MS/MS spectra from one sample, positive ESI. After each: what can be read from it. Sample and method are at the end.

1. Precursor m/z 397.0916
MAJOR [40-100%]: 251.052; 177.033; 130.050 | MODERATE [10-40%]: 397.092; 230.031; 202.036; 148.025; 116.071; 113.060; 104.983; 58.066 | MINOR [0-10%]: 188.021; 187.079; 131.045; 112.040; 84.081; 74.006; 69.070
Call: Low-mass fragments fit 130.050 C5H8NO3+, 116.071 C5H10NO2+, 113.060 C6H9O2+, 112.040 C5H6NO2+, 84.081 C5H10N+, 69.070 C5H9+, 58.066 C3H8N+. No formula scored well. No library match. Retention 5.6 min.

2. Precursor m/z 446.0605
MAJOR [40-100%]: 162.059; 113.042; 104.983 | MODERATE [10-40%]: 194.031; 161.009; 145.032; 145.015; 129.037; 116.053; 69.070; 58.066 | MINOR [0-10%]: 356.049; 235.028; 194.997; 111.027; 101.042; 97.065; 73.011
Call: Low-mass fragments fit 97.065 C6H9O+, 69.070 C5H9+, 58.066 C3H8N+. No formula scored well. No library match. Retention 5.5 min.

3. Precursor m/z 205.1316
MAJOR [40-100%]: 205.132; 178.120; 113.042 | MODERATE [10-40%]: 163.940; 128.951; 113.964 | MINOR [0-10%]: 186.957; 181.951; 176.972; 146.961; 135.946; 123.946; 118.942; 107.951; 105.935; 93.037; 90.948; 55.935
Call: Ion formula C10H18N2NaO+; adduct and structure open. This ion alone may not settle the call. Retention 5.8 min.

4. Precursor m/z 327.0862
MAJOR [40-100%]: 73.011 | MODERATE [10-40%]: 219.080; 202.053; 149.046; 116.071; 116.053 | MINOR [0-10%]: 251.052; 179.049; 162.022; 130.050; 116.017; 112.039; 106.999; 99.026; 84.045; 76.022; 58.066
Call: Likely formula C11H22N2O3S3 ([M+H]+, ion C11H23N2O3S3+). Retention 5.9 min.
Peak formulas, by exact mass: 219.080 C8H15N2O3S+ (loss of C3H8S2); 202.053 C8H12NO3S+ (loss of C3H11NS2); 179.049 C5H11N2O3S+ (loss of C6H12S2); 162.022 C5H8NO3S+ (loss of C6H15NS2); 149.046 C6H13S2+ (loss of C5H10N2O3S); 116.071 C5H10NO2+; 116.053 C5H10NS+; 112.039 C5H6NO2+; 99.026 C5H7S+; 73.011 C3H5S+; 58.066 C3H8N+
Ranked candidates for C11H22N2O3S3 [M+H]+: CCCSSC(CC)SCC(N)C(=O)NCC(=O)O (in silico), p=0.16; none of these, p=0.84

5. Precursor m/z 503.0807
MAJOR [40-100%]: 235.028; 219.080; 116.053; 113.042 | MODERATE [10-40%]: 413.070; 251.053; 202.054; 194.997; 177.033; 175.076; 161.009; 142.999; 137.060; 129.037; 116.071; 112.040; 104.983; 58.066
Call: Low-mass fragments fit 116.071 C5H10NO2+, 58.066 C3H8N+. No formula scored well. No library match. Retention 5.9 min.

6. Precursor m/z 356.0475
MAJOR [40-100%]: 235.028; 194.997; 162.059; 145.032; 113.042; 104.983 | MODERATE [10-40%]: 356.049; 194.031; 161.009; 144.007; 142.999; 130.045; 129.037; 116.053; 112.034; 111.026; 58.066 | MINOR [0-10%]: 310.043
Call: Low-mass fragments fit 58.066 C3H8N+. No formula scored well. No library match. Retention 5.5 min.

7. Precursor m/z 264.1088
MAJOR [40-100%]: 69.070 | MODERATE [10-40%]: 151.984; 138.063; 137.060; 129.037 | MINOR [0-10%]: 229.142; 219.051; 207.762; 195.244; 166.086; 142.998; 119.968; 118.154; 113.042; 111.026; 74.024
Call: Candidate ion formulas, none certain: C11H22NO2S2+ 0.81. The first would be C11H21NO2S2 as [M+H]+. If C11H22NO2S2+: fragments: 219.051 C9H15O2S2+, 151.984 C3H6NO2S2+, 142.998 C6H7S2+, 137.060 C8H9O2+, 129.037 C6H9OS+, 111.026 C6H7S+, 74.024 C2H4NO2+, 69.070 C5H9+. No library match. Retention 5.5 min.

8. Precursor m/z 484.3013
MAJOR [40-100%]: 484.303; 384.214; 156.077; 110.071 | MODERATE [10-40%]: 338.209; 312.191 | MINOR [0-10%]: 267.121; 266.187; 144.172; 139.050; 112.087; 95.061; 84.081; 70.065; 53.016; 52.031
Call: Likely formula C24H41N3O7 ([M+H]+, ion C24H42N3O7+). Retention 5.5 min.
Peak formulas, by exact mass: 484.303 precursor; 384.214 C18H30N3O6+ (loss of C6H12O); 312.191 C15H26N3O4+ (loss of C9H16O3); 266.187 C14H24N3O2+; 156.077 C6H10N3O2+; 139.050 C6H7N2O2+; 112.087 C5H10N3+; 110.071 C5H8N3+; 95.061 C5H7N2+; 84.081 C5H10N+; 70.065 C4H8N+

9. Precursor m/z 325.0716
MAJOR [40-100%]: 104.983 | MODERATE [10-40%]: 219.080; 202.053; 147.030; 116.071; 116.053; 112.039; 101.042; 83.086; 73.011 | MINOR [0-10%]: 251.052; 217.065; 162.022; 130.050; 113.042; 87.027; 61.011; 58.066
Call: Best ion formula, uncertain: C18H13O6+. Possibly formed in the source. Retention 5.7 min.

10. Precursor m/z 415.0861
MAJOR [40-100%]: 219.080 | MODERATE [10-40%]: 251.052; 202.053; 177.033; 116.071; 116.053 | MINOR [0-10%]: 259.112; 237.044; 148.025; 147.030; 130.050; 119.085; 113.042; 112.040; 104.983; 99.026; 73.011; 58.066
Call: Low-mass fragments fit 130.050 C5H8NO3+, 119.085 C9H11+, 116.071 C5H10NO2+, 112.040 C5H6NO2+, 58.066 C3H8N+. No formula scored well. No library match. Retention 5.7 min.

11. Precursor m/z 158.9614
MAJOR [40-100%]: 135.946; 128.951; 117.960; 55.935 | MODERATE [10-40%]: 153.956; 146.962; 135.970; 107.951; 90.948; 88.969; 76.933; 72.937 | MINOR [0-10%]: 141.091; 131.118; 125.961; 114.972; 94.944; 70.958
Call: Reads as inorganic or metal-containing ion. Retention 5.6 min.

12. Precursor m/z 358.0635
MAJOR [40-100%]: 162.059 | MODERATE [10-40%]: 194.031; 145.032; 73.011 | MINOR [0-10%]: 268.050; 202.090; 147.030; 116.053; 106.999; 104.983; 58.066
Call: Low-mass fragments fit 58.066 C3H8N+. No formula scored well. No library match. Retention 6.0 min.

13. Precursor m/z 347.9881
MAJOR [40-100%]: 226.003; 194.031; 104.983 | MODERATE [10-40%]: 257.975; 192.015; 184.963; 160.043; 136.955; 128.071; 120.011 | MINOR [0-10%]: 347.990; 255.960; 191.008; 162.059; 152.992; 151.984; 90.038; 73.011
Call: Low-mass fragments fit 128.071 C6H10NO2+. No formula scored well. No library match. Retention 5.7 min.

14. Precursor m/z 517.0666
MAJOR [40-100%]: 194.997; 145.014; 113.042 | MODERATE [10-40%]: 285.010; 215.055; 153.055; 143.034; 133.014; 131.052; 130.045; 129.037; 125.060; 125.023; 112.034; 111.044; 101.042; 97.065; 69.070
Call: Low-mass fragments fit 153.055 C8H9O3+, 125.060 C7H9O2+, 125.023 C6H5O3+, 111.044 C6H7O2+, 97.065 C6H9O+, 69.070 C5H9+. No formula scored well. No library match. Retention 6.0 min.

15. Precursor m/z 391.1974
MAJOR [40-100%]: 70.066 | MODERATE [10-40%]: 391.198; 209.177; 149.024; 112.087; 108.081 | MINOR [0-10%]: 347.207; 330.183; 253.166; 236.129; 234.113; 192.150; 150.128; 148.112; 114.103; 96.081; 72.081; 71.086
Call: Best ion formula, uncertain: C19H27N4O5+. This spectrum alone may not be enough to confirm it. Retention 5.6 min.
Peak formulas, by exact mass: 391.198 precursor; 347.207 C18H27N4O3+ (loss of CO2); 253.166 C12H21N4O2+ (loss of C7H6O3); 236.129 C13H18NO3+ (loss of C6H9N3O2); 209.177 C11H21N4+ (loss of C8H6O5); 192.150 C11H18N3+ (loss of C8H9NO5); 150.128 C10H16N+; 149.024 C8H5O3+; 114.103 C5H12N3+; 112.087 C5H10N3+; 108.081 C7H10N+; 72.081 C4H10N+; 70.066 C4H8N+

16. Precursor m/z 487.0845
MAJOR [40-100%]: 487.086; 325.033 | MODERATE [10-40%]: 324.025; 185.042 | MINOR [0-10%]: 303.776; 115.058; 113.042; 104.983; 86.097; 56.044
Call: Tentatively Hyperoside, O=c1c(OC2OC(CO)C(O)C(O)C2O)c(-c2ccc(O)c(O)c2)oc2cc(O)cc(O)c12 or a related isomer (C21H20O12, [M+Na]+). Class: Flavonoids. Retention 5.7 min.
Peak formulas, by exact mass: 487.086 precursor; 325.033 C15H10NaO7+ (loss of C6H10O5); 324.025 C15H9NaO7+•; 185.042 C6H10NaO5+; 104.983 C2HO5+
Ranked candidates for C21H20O12 [M+Na]+: Hyperoside, O=c1c(OC2OC(CO)C(O)C(O)C2O)c(-c2ccc(O)c(O)c2)oc2cc(O)cc(O)c12, p=0.63; Isoquercitroside, O=c1c(OC2OC(C(O)CO)C(O)C2O)c(-c2ccc(O)c(O)c2)oc2cc(O)cc(O)c12, p=0.08; none of these, p=0.29

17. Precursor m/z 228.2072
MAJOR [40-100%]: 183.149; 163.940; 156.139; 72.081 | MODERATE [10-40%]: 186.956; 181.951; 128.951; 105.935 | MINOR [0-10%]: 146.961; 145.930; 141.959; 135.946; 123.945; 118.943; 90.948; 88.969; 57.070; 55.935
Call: Best ion formula, uncertain: C12H26N3O+. This scan alone may not settle the call. Retention 5.8 min.
Peak formulas, by exact mass: 183.149 C10H19N2O+ (loss of C2H7N); 156.139 C9H18NO+ (loss of C3H8N2); 72.081 C4H10N+ (loss of C8H16N2O)

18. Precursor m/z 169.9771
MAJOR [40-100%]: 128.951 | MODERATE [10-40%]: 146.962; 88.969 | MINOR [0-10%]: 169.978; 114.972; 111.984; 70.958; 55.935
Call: Reads as inorganic or metal-containing ion. Retention 5.6 min.

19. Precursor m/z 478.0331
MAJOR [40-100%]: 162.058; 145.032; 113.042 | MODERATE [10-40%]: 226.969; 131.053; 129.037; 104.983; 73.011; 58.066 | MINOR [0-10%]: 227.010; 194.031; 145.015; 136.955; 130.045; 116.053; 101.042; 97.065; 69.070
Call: Low-mass fragments fit 97.065 C6H9O+, 69.070 C5H9+, 58.066 C3H8N+. No formula scored well. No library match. Retention 6.0 min.

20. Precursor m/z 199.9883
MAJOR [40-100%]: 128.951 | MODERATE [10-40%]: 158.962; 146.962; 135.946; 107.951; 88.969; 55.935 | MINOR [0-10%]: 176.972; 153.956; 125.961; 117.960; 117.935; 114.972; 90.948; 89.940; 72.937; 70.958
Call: Reads as inorganic or metal-containing ion. Retention 5.9 min.

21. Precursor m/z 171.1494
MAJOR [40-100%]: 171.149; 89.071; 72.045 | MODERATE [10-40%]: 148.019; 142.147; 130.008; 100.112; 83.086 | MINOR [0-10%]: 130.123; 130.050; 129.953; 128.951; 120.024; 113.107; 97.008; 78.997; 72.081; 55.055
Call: Tentatively 3-Cyclohexyl-1,1-dimethylurea, CN(C)C(=O)NC1CCCCC1 (C9H18N2O, [M+H]+). Retention 5.8 min.
Peak formulas, by exact mass: 171.149 precursor; 113.107 C6H13N2+ (loss of C3H6O); 100.112 C6H14N+ (loss of C3H5NO); 89.071 C3H9N2O+ (loss of C6H10); 83.086 C6H11+ (loss of C3H8N2O); 72.045 C3H6NO+ (loss of C6H13N); 55.055 C4H7+ (loss of C5H12N2O)
Ranked candidates for C9H18N2O [M+H]+: 3-Cyclohexyl-1,1-dimethylurea, CN(C)C(=O)NC1CCCCC1, p=0.62; none of these, p=0.38

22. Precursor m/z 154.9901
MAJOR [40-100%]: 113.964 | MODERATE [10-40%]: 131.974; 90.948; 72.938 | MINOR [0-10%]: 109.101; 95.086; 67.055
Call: Reads as inorganic or metal-containing ion. Retention 5.7 min.

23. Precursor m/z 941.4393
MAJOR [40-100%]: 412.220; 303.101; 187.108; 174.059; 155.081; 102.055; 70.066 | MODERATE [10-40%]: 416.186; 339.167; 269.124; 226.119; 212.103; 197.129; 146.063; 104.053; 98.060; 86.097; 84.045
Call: Best ion formula, uncertain: C40H65N10O14S+. Retention 5.7 min.
Peak formulas, by exact mass: 212.103 C9H14N3O3+; 187.108 C8H15N2O3+; 174.059 C7H12NO2S+; 155.081 C7H11N2O2+; 146.063 C6H12NOS+; 104.053 C4H10NS+; 102.055 C4H8NO2+; 98.060 C5H8NO+; 86.097 C5H12N+; 84.045 C4H6NO+; 70.066 C4H8N+

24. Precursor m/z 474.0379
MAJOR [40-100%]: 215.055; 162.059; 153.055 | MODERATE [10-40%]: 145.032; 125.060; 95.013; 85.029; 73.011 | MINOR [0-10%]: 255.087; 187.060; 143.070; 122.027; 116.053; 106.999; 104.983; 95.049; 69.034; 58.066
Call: Low-mass fragments fit 153.055 C8H9O3+, 143.070 C7H11O3+, 125.060 C7H9O2+, 95.049 C6H7O+, 95.013 C5H3O2+, 85.029 C4H5O2+, 69.034 C4H5O+, 58.066 C3H8N+. No formula scored well. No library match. Retention 5.6 min.

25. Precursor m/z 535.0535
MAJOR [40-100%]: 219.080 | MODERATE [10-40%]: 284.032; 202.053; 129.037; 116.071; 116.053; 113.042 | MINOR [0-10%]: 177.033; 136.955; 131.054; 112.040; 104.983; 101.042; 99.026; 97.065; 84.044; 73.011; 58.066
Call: Low-mass fragments fit 116.071 C5H10NO2+, 112.040 C5H6NO2+, 97.065 C6H9O+, 58.066 C3H8N+. Candidate ion formulas, none certain: C17H20N4O12PS+ 0.39. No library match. Retention 5.7 min.

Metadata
Instrument: Q Exactive
Extract: methanol-water 1:1
Method: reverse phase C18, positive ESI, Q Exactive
Material: Onions
Title: Burger ingredients common human diet
